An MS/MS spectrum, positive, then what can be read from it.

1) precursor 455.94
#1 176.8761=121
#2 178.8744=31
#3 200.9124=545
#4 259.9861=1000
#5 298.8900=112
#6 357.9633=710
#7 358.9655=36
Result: Likely inorganic or metal-containing ion. RT 14.4 min.

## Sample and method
Sample origin: Avena barbata
Acquired on: Q Exactive
Preparation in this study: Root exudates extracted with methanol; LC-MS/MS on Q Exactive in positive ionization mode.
Extract: methanol
Time: 9 weeks
Method: positive mode, MS/MS, Q Exactive
Material: root exudate
Setting: hydroponic culture
Data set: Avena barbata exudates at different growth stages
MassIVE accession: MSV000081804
